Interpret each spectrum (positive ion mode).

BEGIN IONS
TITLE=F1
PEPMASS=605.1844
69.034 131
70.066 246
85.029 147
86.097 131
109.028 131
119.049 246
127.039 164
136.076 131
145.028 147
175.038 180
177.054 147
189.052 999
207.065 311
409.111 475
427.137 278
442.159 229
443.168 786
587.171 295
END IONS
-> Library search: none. Formula: undetermined. Small ions: 136.076 C8H10NO+, 127.039 C6H7O3+, 109.028 C6H5O2+, 85.029 C4H5O2+, 69.034 C4H5O+. Energy setting: 27.5.

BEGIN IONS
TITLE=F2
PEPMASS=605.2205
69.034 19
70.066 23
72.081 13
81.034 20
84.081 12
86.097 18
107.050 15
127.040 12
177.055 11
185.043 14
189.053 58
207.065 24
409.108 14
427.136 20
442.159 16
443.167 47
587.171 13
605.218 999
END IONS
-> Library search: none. Formula: undetermined. Mass differences fit C6H10O5 to 443.167. Small ions: 127.040 C6H7O3+, 107.050 C7H7O+, 86.097 C5H12N+, 84.081 C5H10N+, 81.034 C5H5O+, 72.081 C4H10N+. Energy setting: 27.5.

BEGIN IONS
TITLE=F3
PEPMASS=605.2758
67.055 32 C5H7+
79.055 27 C6H7+
81.071 33 C6H9+
93.071 29 C7H9+
415.192 51
429.208 89
430.216 30 C31H28NO+
443.223 39 C30H27N4+
444.234 73 C32H30NO+
445.239 36
458.246 26
472.225 36
473.235 54 C31H29N4O+
485.235 37 C32H29N4O+
487.250 195
545.254 148 C34H33N4O3+ loss of C2H4O2
546.264 38
605.276 999 C36H37N4O5+ precursor
END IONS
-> Best ion formula, uncertain: C36H37N4O5+. Energy setting: 27.5.

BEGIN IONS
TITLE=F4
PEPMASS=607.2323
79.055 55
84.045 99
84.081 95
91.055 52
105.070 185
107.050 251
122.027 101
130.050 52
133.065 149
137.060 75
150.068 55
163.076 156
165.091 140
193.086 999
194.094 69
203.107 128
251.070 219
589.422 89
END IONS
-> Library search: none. Candidate ion formulas, none certain: C29H39N2O10S+ (84% of fragment height). Small ions: 165.091 C10H13O2+, 130.050 C5H8NO3+, 107.050 C7H7O+, 105.070 C8H9+, 91.055 C7H7+. Energy setting: 27.5.

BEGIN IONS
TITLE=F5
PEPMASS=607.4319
67.055 66 C5H7+
81.071 65 C6H9+
84.081 725 C5H10N+
95.086 45 C7H11+
130.086 114 C6H12NO2+
136.076 195 C8H10NO+
202.123 51 C13H16NO+
396.328 47 C27H42NO+
398.342 99 C27H44NO+
424.321 205
442.332 175 C28H44NO3+
460.342 48 C28H46NO4+
478.353 63 C28H48NO5+
482.398 54
545.432 58 C33H57N2O4+ loss of CH2O3
563.442 277 C33H59N2O5+ loss of CO2
589.423 49 C34H57N2O6+ loss of H2O
607.432 999 C34H59N2O7+ precursor
END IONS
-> Best ion formula, uncertain: C34H59N2O7+. Energy setting: 27.5.

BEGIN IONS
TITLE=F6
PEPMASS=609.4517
67.055 604 C5H7+
69.071 237 C5H9+
79.055 619 C6H7+
81.071 686 C6H9+
91.055 662 C7H7+
93.071 655 C7H9+
95.086 422 C7H11+
105.070 571 C8H9+
107.086 286 C8H11+
117.070 190 C9H9+
119.086 371 C9H11+
121.102 226 C9H13+
131.086 302 C10H11+
133.101 335 C10H13+
145.101 202 C11H13+
219.175 999 C15H23O+
275.201 604 C18H27O2+
609.453 545 C39H61O5+ precursor
END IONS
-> Best ion formula, uncertain: C39H61O5+. Energy setting: 27.5.

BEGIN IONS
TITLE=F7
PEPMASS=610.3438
58.066 334 C3H8N+
72.045 349 C3H6NO+
74.061 195 C3H8NO+
81.034 145 C5H5O+
81.071 143 C6H9+
85.029 241 C4H5O2+
86.061 643 C4H8NO+
127.039 150 C6H7O3+
259.056 144
286.047 291 C15H10O6+•
287.051 354
301.071 789 C16H13O6+
302.074 999
308.259 529 C19H34NO2+
326.269 695 C19H36NO3+
344.280 333 C19H38NO4+
574.322 216 C28H48NO11+ loss of 2 H2O
592.333 563 C28H50NO12+ loss of H2O
END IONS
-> Best ion formula, uncertain: C28H52NO13+. Energy setting: 27.5.

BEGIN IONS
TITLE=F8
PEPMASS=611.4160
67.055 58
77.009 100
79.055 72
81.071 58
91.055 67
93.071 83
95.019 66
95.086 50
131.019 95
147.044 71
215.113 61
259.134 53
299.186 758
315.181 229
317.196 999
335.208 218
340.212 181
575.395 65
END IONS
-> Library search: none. Formula: undetermined. Small ions: 93.071 C7H9+, 91.055 C7H7+. Energy setting: 27.5.

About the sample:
Organism listed for the study: Phyllostachys edulis
Acquired on: Q Exactive
Project: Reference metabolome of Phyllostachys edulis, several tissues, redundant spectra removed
